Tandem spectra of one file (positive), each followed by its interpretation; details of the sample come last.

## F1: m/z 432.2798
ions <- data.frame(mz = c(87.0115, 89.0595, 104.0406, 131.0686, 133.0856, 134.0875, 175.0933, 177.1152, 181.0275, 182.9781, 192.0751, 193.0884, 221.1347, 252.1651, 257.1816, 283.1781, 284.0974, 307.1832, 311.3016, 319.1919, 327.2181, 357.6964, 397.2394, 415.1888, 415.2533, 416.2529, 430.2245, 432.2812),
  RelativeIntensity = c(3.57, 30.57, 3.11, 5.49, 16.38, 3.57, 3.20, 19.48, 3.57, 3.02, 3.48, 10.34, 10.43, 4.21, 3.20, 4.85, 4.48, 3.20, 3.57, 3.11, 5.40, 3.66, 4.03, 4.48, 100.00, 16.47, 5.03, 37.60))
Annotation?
[M+NH4]+ of C18H38O10, probably Nonaethylene glycol, OCCOCCOCCOCCOCCOCCOCCOCCOCCO. Likely class: Organooxygen compounds. RT 2.9 min.
Ranked candidates for C18H38O10 [M+NH4]+: Nonaethylene glycol, OCCOCCOCCOCCOCCOCCOCCOCCOCCO 82%; something else 18%
Annotated peaks: 89.0595: C4H9O2+ (*CCOCCO); 133.0856: C6H13O3+ (*CCOCCOCCO); 415.2533: C18H39O10+ (NH3 lost); 432.2812: C18H42NO10+ precursor

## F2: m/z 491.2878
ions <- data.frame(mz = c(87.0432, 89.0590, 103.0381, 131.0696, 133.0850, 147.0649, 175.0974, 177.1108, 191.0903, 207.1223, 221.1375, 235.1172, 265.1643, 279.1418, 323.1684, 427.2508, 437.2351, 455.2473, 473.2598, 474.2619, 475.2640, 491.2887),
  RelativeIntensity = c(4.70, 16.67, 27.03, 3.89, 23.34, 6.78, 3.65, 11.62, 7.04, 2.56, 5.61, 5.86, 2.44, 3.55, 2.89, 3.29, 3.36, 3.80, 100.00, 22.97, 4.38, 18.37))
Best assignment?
Small ions: 103.0381 C4H7O3+, 89.0590 C4H9O2+. Possible markers: 89.0590 (polyethylene glycol unit). RT 2.9 min.

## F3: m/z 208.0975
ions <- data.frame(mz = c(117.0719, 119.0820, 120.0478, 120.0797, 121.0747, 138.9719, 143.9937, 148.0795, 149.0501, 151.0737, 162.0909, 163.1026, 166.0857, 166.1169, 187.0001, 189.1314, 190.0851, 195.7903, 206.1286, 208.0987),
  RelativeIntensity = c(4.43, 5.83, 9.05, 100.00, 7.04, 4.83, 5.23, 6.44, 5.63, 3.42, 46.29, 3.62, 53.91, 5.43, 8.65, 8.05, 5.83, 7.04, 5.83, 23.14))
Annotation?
[M+H]+ of C11H13NO3, probably N-acetylphenylalanine, CC(=O)NC(Cc1ccccc1)C(=O)O. RT 2.9 min.
Ranked candidates for C11H13NO3 [M+H]+: N-acetylphenylalanine, CC(=O)NC(Cc1ccccc1)C(=O)O 88%; something else 12%
Annotated peaks: 120.0797: C8H10N+ phenylalanine immonium; 162.0909: C10H12NO+ (CH2O2 lost); 166.0857: C9H12NO2+ (C2H2O lost); 190.0851: C11H12NO2+ (H2O lost); 208.0987: C11H14NO3+ precursor

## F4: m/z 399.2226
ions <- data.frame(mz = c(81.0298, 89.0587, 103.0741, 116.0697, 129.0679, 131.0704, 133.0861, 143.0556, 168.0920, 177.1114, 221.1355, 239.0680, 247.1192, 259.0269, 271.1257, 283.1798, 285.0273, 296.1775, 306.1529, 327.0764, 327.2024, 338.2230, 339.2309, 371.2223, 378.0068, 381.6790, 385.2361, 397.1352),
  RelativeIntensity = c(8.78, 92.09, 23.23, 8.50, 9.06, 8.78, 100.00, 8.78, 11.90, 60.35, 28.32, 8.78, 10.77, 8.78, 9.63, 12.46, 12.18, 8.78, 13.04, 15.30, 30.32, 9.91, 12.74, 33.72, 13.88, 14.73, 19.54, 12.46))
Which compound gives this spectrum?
Ion C17H35O10+, likely [M+H]+ of C17H34O10; structure open. RT 2.9 min.
Ranked candidates for C17H34O10 [M+H]+: O=C(O)CCOCCOCCOCCOCCOCCOCCOCCO 38%; something else 62%
Annotated peaks: 89.0587: C4H9O2+; 131.0704: C6H11O3+; 133.0861: C6H13O3+; 168.0920: C13H12+•; 327.2024: C14H31O8+ (C3H4O2 lost)

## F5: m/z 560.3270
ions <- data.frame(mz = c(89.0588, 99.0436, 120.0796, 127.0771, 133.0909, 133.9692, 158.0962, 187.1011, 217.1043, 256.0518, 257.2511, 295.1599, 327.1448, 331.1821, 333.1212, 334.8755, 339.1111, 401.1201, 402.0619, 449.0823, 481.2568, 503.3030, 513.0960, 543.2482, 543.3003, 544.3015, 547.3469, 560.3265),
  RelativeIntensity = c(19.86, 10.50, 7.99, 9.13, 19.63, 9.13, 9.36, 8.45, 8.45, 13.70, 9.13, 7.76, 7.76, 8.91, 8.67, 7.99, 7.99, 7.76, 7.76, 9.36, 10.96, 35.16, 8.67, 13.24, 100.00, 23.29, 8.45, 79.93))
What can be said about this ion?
Ion C24H50NO13+, likely [M+NH4]+ of C24H46O13; structure open. This scan alone may not settle the call. RT 2.9 min.
Annotated peaks: 89.0588: C4H9O2+; 99.0436: C5H7O2+; 158.0962: C11H12N+; 503.3030: C22H47O12+ (C2H3NO lost); 543.3003: C24H47O13+ (NH3 lost); 560.3265: C24H50NO13+ precursor

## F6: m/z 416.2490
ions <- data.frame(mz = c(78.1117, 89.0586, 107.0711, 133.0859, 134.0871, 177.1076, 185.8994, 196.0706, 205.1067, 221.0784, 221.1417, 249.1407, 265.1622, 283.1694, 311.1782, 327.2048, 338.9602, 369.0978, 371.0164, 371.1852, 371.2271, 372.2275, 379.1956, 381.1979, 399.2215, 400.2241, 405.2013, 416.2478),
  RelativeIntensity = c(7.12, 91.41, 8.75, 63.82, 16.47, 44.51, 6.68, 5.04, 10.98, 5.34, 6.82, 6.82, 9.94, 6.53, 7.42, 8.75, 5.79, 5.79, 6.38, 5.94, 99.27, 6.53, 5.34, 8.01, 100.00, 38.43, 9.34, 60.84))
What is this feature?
Ion C17H38NO10+, likely [M+NH4]+ of C17H34O10; structure open. RT 2.9 min.
Ranked candidates for C17H34O10 [M+NH4]+: O=COCCOCCOCCOCCOCCOCCOCCOCCO (in silico) 19%; something else 81%
Annotated peaks: 89.0586: C4H9O2+; 133.0859: C6H13O3+; 205.1067: C9H17O5+; 371.2271: C16H35O9+ (CH3NO lost); 399.2215: C17H35O10+ (NH3 lost); 416.2478: C17H38NO10+ precursor

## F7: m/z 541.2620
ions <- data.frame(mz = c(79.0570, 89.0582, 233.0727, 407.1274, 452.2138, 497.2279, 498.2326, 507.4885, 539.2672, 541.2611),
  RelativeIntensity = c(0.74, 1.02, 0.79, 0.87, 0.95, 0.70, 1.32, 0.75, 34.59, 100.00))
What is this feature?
Ion formula probably C22H46KO12+. This scan alone may not settle the call. RT 2.9 min.

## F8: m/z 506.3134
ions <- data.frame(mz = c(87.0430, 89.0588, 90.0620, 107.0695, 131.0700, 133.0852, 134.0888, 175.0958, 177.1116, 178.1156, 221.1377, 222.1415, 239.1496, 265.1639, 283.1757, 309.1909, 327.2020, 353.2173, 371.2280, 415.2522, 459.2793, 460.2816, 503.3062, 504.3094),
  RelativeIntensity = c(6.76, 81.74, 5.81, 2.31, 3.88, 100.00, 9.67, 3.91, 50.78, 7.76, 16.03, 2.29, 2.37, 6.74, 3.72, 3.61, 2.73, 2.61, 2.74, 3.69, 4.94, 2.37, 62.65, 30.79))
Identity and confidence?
Ion C21H48NO12+, likely [M+NH4]+ of C21H44O12; structure open. This scan alone may not settle the call. RT 3.0 min.
Annotated peaks: 87.0430: C4H7O2+; 89.0588: C4H9O2+; 133.0852: C6H13O3+; 221.1377: C10H21O5+; 265.1639: C12H25O6+; 459.2793: C20H43O11+ (CH5NO lost)

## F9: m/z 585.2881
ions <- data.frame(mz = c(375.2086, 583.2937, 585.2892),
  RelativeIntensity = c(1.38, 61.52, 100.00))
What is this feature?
Ion formula probably C24H50KO13+. This scan alone may not settle the call. RT 3.0 min.

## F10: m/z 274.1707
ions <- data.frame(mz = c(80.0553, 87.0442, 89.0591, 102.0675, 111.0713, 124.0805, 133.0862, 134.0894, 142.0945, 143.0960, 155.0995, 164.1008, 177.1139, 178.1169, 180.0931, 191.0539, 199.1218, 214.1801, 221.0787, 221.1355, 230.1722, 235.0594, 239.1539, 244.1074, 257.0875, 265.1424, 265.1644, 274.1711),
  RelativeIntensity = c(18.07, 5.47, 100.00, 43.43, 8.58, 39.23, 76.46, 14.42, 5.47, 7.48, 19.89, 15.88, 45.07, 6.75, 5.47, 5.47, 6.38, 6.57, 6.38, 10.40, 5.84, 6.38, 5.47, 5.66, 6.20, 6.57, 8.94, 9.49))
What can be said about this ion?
Unknown. RT 3.0 min.

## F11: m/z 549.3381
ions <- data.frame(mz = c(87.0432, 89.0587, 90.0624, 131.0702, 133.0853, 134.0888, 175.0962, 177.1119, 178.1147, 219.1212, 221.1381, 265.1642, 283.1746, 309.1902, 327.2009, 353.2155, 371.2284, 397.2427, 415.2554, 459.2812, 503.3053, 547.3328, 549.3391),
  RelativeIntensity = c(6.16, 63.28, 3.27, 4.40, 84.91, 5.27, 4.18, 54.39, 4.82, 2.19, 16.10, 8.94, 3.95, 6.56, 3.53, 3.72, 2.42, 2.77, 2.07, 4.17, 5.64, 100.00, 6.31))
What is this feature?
Small ions: 89.0587 C4H9O2+, 87.0432 C4H7O2+. Possible markers: 89.0587 (polyethylene glycol unit). RT 3.0 min.

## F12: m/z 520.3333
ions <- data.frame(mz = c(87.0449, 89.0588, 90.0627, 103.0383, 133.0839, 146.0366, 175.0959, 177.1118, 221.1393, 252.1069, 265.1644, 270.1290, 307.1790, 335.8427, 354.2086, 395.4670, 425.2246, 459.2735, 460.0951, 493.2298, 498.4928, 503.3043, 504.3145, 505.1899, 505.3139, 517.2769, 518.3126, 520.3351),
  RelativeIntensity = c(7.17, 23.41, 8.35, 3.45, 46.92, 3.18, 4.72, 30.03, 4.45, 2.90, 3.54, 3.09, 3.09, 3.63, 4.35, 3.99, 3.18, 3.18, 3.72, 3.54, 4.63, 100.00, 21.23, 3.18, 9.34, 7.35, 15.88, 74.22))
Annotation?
Tentatively undecaethylene glycol, OCCOCCOCCOCCOCCOCCOCCOCCOCCOCCOCCO (C22H46O12, [M+NH4]+). Another ion of the same compound would help confirm this. RT 3.1 min.
Annotated peaks: 87.0449: C4H7O2+; 89.0588: C4H9O2+; 175.0959: C8H15O4+; 221.1393: C10H21O5+; 503.3043: C22H47O12+ (NH3 lost); 520.3351: C22H50NO12+ precursor

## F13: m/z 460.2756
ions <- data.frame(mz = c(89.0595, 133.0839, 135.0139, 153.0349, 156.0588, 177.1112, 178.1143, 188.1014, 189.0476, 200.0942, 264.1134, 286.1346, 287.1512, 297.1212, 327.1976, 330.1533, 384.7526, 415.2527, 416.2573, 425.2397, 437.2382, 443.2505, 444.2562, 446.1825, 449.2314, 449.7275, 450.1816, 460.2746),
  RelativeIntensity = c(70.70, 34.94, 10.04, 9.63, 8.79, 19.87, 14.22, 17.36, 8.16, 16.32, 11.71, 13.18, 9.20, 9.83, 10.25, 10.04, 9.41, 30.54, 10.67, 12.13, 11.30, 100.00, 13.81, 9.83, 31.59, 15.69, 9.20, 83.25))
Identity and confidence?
Ion C19H42NO11+, likely [M+NH4]+ of C19H38O11; structure open. This scan alone may not settle the call. RT 3.1 min.
Ranked candidates for C19H38O11 [M+NH4]+: O=COCCOCCOCCOCCOCCOCCOCCOCCOCCO (in silico) 13%; O=C(O)CCOCCOCCOCCOCCOCCOCCOCCOCCO 7%; something else 80%
Annotated peaks: 89.0595: C4H9O2+; 415.2527: C18H39O10+ (CH3NO lost); 425.2397: C19H37O10+ (H2O + NH3 lost); 443.2505: C19H39O11+ (NH3 lost); 460.2746: C19H42NO11+ precursor

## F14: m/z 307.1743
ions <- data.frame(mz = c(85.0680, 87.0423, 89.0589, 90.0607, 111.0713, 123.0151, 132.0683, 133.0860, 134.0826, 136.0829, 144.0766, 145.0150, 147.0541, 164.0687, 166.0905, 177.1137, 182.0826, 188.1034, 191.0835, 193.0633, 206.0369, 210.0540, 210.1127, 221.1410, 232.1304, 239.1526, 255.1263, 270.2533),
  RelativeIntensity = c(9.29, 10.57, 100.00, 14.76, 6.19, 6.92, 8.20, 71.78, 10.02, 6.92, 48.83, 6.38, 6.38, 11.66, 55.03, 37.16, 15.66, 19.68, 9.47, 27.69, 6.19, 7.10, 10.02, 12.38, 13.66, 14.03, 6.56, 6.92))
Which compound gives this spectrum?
Small ions: 133.0860 C6H13O3+, 89.0589 C4H9O2+. Possible markers: 133.0860 (polyethylene glycol unit), 89.0589 (polyethylene glycol unit). RT 3.1 min.

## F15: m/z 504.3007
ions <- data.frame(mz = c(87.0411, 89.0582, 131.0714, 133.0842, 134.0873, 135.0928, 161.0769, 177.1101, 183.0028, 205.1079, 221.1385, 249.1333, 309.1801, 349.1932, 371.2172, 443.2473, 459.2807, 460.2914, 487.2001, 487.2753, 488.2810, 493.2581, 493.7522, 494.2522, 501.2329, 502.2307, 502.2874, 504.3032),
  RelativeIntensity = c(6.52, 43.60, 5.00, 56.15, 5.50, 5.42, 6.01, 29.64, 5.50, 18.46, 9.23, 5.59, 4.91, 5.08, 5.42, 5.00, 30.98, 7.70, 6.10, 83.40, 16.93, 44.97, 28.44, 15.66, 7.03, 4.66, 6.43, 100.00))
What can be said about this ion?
Ion formula probably C21H46NO12+. This scan alone may not settle the call. RT 3.1 min.

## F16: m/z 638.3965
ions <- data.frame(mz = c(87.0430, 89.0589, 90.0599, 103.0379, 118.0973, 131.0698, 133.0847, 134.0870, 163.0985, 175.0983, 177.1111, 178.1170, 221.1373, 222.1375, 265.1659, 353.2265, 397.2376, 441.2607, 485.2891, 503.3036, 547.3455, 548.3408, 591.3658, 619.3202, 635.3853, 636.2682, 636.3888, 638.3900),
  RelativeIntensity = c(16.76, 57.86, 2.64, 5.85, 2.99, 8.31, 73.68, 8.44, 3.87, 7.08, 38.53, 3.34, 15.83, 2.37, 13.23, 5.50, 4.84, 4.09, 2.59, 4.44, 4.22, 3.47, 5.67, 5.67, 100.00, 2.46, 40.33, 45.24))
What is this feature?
Ion C27H60NO15+, likely [M+NH4]+ of C27H56O15; structure open. Likely class: Organooxygen compounds. RT 3.1 min.
Ranked candidates for C27H56O15 [M+NH4]+: OCCOCCOCCOCCOCCOCCOCCOCCOCCOCCOCCOCCOCCOCO (in silico) 6%; OCCOCCOCCOCCOCCOCCOCCOCCOCCOCCOCCOCCOCC(O)CO (in silico) 5%; something else 89%
Annotated peaks: 87.0430: C4H7O2+; 89.0589: C4H9O2+; 103.0379: C4H7O3+; 131.0698: C6H11O3+; 133.0847: C6H13O3+; 221.1373: C10H21O5+; 265.1659: C15H23NO3+•; 503.3036: C22H47O12+ (C5H13NO3 lost); 638.3900: C27H60NO15+ precursor

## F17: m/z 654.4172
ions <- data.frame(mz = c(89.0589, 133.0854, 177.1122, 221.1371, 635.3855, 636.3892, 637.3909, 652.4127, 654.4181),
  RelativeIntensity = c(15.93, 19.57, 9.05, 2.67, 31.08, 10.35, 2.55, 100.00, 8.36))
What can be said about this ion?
Tentatively HO-PEG14-OH, OCCOCCOCCOCCOCCOCCOCCOCCOCCOCCOCCOCCOCCOCCO (C28H58O15, [M+NH4]+). The selected precursor is its M+2 isotope peak. RT 3.1 min.

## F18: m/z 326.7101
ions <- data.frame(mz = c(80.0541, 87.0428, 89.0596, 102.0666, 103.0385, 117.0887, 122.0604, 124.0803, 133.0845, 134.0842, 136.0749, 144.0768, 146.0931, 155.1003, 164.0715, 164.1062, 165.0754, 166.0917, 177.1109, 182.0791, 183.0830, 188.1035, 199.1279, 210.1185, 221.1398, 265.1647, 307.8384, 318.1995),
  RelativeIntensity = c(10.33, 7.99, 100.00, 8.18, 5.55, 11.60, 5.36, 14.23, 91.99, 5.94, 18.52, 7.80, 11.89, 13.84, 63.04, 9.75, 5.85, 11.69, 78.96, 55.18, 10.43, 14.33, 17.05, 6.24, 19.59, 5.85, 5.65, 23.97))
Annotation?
Small ions: 122.0604 C7H8NO+, 103.0385 C4H7O3+, 89.0596 C4H9O2+. Possible markers: 89.0596 (polyethylene glycol unit). RT 3.2 min.

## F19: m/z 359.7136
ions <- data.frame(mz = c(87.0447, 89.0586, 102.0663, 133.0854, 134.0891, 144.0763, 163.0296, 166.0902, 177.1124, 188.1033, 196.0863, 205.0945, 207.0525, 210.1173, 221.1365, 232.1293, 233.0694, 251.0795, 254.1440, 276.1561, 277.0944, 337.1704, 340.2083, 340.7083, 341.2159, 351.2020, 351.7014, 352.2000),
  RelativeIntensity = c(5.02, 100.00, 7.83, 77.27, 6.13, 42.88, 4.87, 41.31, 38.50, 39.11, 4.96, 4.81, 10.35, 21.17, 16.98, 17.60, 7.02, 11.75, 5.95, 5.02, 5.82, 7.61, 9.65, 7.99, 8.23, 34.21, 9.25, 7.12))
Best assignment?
Small ions: 89.0586 C4H9O2+, 87.0447 C4H7O2+. Possible markers: 89.0586 (polyethylene glycol unit). RT 3.2 min.

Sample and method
Source: Homo sapiens
Instrument: maXis
Study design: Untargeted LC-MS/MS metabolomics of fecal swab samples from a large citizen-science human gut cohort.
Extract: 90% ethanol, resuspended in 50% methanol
Material: feces
Study: AmericanGut3K dataset
